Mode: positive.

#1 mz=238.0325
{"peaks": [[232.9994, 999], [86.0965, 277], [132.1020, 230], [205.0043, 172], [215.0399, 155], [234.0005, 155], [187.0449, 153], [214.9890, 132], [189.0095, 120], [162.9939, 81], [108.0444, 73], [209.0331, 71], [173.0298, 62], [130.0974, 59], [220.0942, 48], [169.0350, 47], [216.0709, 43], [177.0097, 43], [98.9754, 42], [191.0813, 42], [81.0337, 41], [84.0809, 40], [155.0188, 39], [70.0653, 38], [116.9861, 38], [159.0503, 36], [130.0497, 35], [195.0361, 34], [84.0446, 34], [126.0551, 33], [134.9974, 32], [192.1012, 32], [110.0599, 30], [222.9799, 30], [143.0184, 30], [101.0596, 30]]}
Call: Low-mass fragments fit 108.0444 C6H6NO+. Retention time: 19 s.

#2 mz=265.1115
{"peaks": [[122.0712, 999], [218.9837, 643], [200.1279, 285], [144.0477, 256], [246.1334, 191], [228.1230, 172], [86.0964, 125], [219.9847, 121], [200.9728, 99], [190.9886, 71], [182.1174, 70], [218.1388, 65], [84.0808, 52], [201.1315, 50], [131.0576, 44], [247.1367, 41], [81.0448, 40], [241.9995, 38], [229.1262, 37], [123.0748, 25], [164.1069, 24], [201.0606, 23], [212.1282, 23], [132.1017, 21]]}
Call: The ion is C12H17N4OS+. Much of the strong signal is not assigned to this ion. Retention time: 20 s.

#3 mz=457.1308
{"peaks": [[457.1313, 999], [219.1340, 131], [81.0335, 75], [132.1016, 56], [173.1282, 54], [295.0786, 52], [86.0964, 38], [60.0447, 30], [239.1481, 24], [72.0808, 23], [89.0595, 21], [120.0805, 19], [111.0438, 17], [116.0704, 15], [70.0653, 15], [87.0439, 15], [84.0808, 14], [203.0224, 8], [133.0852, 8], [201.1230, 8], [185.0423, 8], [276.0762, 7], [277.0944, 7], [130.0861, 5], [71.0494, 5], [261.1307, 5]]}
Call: Losses from the precursor: C6H10O5 to 295.0786. Low-mass fragments fit 120.0805 C8H10N+, 116.0704 C5H10NO2+, 89.0595 C4H9O2+, 87.0439 C4H7O2+, 86.0964 C5H12N+, 84.0808 C5H10N+, 81.0335 C5H5O+, 72.0808 C4H10N+, 70.0653 C4H8N+, 60.0447 C2H6NO+. Often a marker: 89.0595 (polyethylene glycol unit), 86.0964 (leucine or isoleucine immonium); isomers are possible. Retention time: 35 s.

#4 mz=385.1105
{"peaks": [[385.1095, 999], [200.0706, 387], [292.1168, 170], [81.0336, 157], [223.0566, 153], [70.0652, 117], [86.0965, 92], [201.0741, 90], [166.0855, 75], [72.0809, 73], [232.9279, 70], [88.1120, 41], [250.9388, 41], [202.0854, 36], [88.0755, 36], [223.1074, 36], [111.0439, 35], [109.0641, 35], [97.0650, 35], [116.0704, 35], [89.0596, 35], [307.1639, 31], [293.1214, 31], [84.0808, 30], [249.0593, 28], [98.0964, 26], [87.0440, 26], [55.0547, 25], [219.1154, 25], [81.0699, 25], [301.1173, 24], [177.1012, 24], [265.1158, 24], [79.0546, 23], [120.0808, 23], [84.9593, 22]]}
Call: Low-mass fragments fit 120.0808 C8H10N+, 116.0704 C5H10NO2+, 98.0964 C6H12N+, 97.0650 C6H9O+, 89.0596 C4H9O2+, 88.1120 C5H14N+, 88.0755 C4H10NO+, 87.0440 C4H7O2+, 86.0965 C5H12N+, 84.0808 C5H10N+, 81.0699 C6H9+, 81.0336 C5H5O+, 79.0546 C6H7+, 72.0809 C4H10N+, 70.0652 C4H8N+, 55.0547 C4H7+. Often a marker: 86.0965 (leucine or isoleucine immonium), 70.0652 (proline immonium); isomers are possible. Retention time: 52 s.

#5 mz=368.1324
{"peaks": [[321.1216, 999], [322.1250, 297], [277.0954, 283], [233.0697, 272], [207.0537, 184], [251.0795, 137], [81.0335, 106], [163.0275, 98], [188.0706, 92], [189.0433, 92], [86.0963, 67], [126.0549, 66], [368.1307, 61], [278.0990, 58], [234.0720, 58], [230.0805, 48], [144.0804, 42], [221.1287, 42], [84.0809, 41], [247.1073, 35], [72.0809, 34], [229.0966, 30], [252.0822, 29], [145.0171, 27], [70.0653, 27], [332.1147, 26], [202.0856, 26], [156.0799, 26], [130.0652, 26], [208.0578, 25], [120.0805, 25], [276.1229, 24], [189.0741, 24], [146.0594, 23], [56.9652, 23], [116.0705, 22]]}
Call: Low-mass fragments fit 126.0549 C6H8NO2+, 86.0963 C5H12N+, 81.0335 C5H5O+. Retention time: 60 s.

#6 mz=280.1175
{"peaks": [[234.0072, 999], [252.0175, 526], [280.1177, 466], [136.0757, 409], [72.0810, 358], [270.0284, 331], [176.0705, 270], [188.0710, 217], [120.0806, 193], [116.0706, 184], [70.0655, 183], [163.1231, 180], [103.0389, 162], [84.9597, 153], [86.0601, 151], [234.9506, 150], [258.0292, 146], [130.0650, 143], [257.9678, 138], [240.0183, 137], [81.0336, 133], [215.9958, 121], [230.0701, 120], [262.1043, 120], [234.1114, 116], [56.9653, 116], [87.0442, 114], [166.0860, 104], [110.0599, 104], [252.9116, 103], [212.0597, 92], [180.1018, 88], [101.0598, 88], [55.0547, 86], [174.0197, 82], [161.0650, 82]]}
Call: Tentative composition C14H18NO5+. Retention time: 64 s.

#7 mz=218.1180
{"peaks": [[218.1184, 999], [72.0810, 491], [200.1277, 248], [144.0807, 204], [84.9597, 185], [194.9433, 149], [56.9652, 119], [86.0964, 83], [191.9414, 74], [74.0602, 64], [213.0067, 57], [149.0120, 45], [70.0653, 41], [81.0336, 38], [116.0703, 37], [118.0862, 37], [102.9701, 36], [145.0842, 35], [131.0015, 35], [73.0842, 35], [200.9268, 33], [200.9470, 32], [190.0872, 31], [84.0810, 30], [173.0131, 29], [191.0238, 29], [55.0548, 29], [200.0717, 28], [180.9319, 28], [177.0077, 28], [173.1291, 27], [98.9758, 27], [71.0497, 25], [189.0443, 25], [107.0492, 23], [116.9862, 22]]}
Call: Low-mass fragments fit 144.0807 C10H10N+, 86.0964 C5H12N+, 84.0810 C5H10N+, 81.0336 C5H5O+, 74.0602 C3H8NO+, 72.0810 C4H10N+, 71.0497 C4H7O+, 70.0653 C4H8N+, 55.0548 C4H7+. Often a marker: 86.0964 (leucine or isoleucine immonium); isomers are possible. Retention time: 78 s.

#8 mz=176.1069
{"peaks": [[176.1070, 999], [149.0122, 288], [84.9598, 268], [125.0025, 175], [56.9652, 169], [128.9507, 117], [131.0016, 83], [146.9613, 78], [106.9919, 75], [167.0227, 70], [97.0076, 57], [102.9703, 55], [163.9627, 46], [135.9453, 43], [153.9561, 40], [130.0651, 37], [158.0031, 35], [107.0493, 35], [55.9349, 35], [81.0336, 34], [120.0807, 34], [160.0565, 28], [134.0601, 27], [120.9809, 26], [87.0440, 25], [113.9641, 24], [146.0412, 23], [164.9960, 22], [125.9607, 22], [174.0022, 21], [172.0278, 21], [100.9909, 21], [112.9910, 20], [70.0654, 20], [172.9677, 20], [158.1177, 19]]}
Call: The ion is C11H14NO+. This ion alone may not settle the call. Much of the strong signal is not assigned to this ion. Retention time: 95 s.

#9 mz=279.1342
{"peaks": [[279.1335, 999, "C14H19N2O4+ (precursor)"], [84.9598, 341], [179.0816, 253, "C9H11N2O2+"], [204.0431, 248], [81.0335, 203, "C5H5O+"], [84.0810, 182, "C5H10N+"], [136.0754, 172, "C8H10NO+"], [116.0705, 165, "C5H10NO2+"], [261.1235, 158, "C14H17N2O3+ loss of H2O"], [70.0654, 142, "C4H8N+"], [124.0868, 131], [120.0808, 123, "C8H10N+"], [129.1019, 122, "C6H13N2O+"], [86.0965, 121, "C5H12N+"], [87.0440, 120, "C4H7O2+"], [56.9653, 119], [233.0699, 109], [103.0391, 108, "C4H7O3+"], [233.1287, 107, "C13H17N2O2+ loss of CH2O2"], [262.1076, 104, "C14H16NO4+ loss of NH3"], [72.0810, 102, "C4H10N+"], [105.0696, 99, "C8H9+"], [207.0543, 99], [55.0547, 98, "C4H7+"], [161.0709, 98, "C9H9N2O+"], [95.0853, 98, "C7H11+"], [81.0700, 97, "C6H9+"], [108.0440, 90, "C6H6NO+"], [251.0799, 89], [83.0492, 87, "C5H7O+"], [166.0866, 86, "C9H12NO2+"], [163.0273, 84], [67.0545, 83, "C5H7+"], [97.0285, 82, "C5H5O2+"], [114.0661, 80], [158.1175, 80, "C8H16NO2+"]]}
Call: Tentative composition C14H19N2O4+. This scan alone may not settle the call. Confidence 0.53. Retention time: 110 s.
Ranked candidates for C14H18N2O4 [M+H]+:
  alpha-ribazole, Cc1cc2ncn(C3OC(CO)C(O)C3O)c2cc1C 0.36
  none of these 0.64

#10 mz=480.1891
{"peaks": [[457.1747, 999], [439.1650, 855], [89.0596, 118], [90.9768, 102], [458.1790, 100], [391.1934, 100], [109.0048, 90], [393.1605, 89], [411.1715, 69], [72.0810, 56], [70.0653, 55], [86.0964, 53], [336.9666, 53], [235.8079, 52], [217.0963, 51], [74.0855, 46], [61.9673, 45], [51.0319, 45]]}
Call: Low-mass fragments fit 89.0596 C4H9O2+, 86.0964 C5H12N+, 72.0810 C4H10N+, 70.0653 C4H8N+. Retention time: 110 s.

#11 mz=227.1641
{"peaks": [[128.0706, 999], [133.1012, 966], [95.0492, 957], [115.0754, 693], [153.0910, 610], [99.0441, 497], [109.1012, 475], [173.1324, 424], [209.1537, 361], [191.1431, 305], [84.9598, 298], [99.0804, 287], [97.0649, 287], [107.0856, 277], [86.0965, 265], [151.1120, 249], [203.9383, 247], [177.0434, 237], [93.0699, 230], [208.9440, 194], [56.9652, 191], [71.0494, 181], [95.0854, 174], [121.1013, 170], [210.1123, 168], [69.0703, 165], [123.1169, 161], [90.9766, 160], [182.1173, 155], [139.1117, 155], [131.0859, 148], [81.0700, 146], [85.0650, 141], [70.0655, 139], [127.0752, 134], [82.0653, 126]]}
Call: Losses from the precursor: H2O to 209.1537, 2 H2O to 191.1431, 3 H2O to 173.1324. Low-mass fragments fit 151.1120 C10H15O+, 139.1117 C9H15O+, 123.1169 C9H15+, 121.1013 C9H13+, 115.0754 C6H11O2+, 109.1012 C8H13+, 107.0856 C8H11+, 99.0804 C6H11O+, 99.0441 C5H7O2+, 97.0649 C6H9O+, 95.0854 C7H11+, 95.0492 C6H7O+, 93.0699 C7H9+, 85.0650 C5H9O+, 81.0700 C6H9+, 71.0494 C4H7O+, 69.0703 C5H9+. Retention time: 125 s.

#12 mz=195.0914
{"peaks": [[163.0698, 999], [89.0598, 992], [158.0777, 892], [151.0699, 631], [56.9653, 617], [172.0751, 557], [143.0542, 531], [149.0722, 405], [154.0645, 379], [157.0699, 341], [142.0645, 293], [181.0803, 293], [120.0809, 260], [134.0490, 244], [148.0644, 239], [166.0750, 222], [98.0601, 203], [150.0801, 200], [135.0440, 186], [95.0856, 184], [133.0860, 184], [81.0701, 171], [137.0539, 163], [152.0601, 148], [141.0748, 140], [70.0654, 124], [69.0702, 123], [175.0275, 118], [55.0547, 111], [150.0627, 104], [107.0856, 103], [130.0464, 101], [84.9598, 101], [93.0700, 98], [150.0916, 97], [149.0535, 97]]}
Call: Low-mass fragments fit 142.0645 C10H8N+, 93.0700 C7H9+, 89.0598 C4H9O2+, 70.0654 C4H8N+, 69.0702 C5H9+, 55.0547 C4H7+. Often a marker: 89.0598 (polyethylene glycol unit); isomers are possible. Retention time: 133 s.

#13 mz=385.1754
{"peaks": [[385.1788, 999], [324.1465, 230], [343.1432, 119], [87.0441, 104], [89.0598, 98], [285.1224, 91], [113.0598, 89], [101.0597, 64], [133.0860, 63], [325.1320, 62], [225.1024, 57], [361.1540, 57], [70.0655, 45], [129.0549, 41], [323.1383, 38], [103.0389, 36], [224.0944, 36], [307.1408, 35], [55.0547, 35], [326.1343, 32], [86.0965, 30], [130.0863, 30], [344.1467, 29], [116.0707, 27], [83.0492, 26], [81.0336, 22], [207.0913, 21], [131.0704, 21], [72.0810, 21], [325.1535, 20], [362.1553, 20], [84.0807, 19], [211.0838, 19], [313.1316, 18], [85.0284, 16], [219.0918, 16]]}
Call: Low-mass fragments fit 131.0704 C6H11O3+, 130.0863 C6H12NO2+, 129.0549 C6H9O3+, 116.0707 C5H10NO2+, 113.0598 C6H9O2+, 103.0389 C4H7O3+, 89.0598 C4H9O2+, 87.0441 C4H7O2+, 86.0965 C5H12N+, 85.0284 C4H5O2+, 84.0807 C5H10N+, 83.0492 C5H7O+, 81.0336 C5H5O+, 72.0810 C4H10N+, 70.0655 C4H8N+, 55.0547 C4H7+. Often a marker: 89.0598 (polyethylene glycol unit), 70.0655 (proline immonium); isomers are possible. Retention time: 134 s.

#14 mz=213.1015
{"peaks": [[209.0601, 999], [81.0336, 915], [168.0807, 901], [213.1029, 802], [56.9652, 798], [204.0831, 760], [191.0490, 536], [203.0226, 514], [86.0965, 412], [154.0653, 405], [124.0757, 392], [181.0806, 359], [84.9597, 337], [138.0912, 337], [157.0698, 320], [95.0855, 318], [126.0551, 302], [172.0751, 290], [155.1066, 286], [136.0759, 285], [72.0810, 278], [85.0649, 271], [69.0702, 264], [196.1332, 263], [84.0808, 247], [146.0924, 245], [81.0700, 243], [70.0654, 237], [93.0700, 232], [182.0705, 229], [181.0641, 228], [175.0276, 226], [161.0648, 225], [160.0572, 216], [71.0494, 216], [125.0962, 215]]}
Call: Tentative composition C13H13N2O+. This ion alone may not settle the call. Retention time: 135 s.

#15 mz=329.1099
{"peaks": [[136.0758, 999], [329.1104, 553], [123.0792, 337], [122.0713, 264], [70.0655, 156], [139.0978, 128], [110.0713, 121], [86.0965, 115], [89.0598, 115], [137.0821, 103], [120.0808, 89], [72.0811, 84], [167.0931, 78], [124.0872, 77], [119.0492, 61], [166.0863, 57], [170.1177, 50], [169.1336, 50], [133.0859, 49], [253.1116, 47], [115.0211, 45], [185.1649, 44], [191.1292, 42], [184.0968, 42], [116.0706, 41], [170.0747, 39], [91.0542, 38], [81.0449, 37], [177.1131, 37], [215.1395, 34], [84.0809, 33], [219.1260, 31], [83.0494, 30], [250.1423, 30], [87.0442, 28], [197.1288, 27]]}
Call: Candidate ion formulas, none certain: C12H17N4O7+ (score 0.08, explains 94%). Low-mass fragments fit 170.1177 C9H16NO2+, 169.1336 C9H17N2O+, 136.0758 C8H10NO+, 120.0808 C8H10N+, 89.0598 C4H9O2+, 86.0965 C5H12N+, 72.0811 C4H10N+, 70.0655 C4H8N+. Often a marker: 136.0758 (tyrosine immonium), 70.0655 (proline immonium); isomers are possible. Retention time: 150 s.

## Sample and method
Source: Homo sapiens
Instrument: Q Exactive
Study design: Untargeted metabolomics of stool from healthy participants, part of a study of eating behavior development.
Extract: ethanol-water (9:1)
Method: C18 RP-UHPLC, Q Exactive, positive mode
Material: stool
Clinical group: healthy
Study: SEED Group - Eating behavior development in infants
